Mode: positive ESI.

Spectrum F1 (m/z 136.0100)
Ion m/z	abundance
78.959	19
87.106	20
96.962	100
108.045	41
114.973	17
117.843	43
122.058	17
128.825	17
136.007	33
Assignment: Likely inorganic or metal-containing ion. RT 1.1 min.

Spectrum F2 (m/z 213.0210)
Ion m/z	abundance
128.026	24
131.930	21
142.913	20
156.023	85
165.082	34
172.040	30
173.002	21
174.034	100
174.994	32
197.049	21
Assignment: No annotation. RT 1.2 min.

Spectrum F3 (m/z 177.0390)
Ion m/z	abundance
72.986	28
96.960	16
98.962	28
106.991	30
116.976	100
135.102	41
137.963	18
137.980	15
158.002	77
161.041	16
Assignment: Unknown. RT 1.2 min.

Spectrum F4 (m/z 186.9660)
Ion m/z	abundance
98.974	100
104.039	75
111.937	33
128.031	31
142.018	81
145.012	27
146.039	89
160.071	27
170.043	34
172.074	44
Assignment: Unassigned. RT 1.3 min.

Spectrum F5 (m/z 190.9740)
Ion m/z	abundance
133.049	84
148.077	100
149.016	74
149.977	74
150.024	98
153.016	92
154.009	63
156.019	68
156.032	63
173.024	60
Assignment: Unknown. RT 1.4 min.

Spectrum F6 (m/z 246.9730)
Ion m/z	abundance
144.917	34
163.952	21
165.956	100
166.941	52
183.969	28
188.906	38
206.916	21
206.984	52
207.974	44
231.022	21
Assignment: Likely inorganic or metal-containing ion. RT 1.5 min.

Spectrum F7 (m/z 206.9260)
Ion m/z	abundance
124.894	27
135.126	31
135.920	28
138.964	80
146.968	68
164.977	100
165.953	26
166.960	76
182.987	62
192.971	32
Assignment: Likely inorganic or metal-containing ion. RT 1.5 min.

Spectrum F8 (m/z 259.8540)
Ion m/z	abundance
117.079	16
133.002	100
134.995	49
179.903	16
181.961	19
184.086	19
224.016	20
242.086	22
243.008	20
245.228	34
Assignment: No confident match or formula. RT 1.9 min.

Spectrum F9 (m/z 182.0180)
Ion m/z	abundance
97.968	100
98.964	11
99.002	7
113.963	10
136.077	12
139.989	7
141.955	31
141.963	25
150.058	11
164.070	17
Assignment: Likely inorganic or metal-containing ion. A better scan would help confirm this. RT 2.0 min.

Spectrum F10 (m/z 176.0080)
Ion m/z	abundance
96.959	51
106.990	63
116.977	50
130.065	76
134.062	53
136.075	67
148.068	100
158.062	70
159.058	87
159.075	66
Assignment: No annotation. RT 2.1 min.

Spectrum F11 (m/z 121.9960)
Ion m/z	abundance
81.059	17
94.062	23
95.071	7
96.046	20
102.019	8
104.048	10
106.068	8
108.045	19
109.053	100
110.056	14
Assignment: Unassigned. RT 2.1 min.

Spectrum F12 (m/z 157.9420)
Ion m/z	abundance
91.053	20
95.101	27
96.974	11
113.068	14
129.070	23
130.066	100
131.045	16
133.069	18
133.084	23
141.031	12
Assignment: Unknown. RT 2.1 min.

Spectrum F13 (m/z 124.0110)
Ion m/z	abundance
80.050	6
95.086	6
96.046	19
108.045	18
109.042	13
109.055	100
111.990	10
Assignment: Unassigned. RT 2.2 min.

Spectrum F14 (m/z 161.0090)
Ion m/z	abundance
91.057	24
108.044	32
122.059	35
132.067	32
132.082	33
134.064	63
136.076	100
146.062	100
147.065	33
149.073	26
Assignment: No annotation. RT 2.2 min.

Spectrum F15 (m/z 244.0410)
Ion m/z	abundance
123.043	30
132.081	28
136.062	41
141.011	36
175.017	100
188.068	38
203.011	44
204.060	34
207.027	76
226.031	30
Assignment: Mass differences fit H2O to 226.031. RT 2.2 min.

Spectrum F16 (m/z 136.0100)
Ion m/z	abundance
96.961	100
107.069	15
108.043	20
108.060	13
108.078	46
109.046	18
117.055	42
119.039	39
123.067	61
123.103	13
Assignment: Unknown. RT 2.2 min.

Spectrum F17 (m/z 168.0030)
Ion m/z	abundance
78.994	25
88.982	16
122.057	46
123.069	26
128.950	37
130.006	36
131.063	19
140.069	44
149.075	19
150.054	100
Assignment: Not annotated. RT 2.2 min.

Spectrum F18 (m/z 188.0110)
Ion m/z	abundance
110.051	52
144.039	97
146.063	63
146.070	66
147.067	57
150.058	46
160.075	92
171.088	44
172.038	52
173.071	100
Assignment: No confident match or formula. RT 2.2 min.

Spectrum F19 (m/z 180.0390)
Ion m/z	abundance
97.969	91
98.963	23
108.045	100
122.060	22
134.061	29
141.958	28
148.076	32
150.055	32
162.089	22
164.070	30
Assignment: Fragments with one fitting formula: 108.045 C6H6NO+. RT 2.2 min.

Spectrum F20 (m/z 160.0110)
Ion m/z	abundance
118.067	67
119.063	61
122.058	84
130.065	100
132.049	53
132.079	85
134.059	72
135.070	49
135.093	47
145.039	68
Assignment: No confident match or formula. RT 2.2 min.

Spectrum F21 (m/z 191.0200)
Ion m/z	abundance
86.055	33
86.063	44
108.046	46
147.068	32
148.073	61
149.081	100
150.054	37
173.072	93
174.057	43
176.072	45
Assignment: No annotation. RT 2.3 min.

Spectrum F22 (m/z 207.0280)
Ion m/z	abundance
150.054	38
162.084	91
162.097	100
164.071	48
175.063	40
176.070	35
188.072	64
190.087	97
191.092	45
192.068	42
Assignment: Unknown. RT 2.3 min.

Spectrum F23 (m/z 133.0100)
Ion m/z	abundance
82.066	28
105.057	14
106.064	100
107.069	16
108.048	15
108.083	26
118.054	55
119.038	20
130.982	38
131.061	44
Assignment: No annotation. RT 2.3 min.

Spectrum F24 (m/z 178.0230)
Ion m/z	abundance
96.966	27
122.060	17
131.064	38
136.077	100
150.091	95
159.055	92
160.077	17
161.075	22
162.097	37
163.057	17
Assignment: No confident match or formula. RT 2.3 min.

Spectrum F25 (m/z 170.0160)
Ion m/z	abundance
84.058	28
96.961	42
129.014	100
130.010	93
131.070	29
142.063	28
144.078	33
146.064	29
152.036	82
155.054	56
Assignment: Unknown. RT 2.3 min.

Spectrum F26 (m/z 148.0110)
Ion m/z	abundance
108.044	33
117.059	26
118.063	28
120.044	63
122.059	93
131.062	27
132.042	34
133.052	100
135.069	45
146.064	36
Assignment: No annotation. RT 2.4 min.

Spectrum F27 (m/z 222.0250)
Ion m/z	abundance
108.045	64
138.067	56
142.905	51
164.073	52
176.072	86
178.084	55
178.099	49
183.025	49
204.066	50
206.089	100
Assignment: Unknown. RT 2.4 min.

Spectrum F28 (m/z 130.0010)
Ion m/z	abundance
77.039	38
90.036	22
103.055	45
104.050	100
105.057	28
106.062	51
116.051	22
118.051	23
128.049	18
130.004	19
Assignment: Unassigned. RT 2.4 min.

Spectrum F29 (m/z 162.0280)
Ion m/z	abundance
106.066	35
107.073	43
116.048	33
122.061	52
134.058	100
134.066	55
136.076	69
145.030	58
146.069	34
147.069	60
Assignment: Unknown. RT 2.4 min.

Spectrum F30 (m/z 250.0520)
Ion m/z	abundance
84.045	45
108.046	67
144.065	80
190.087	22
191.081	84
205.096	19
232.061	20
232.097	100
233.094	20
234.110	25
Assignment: Fragments with one fitting formula: 84.045 C4H6NO+. RT 2.4 min.

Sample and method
Organism: Lecanicillium psalliotae
MS platform: Xevo TQ MS
Strain: H35
Medium: coffee
Project: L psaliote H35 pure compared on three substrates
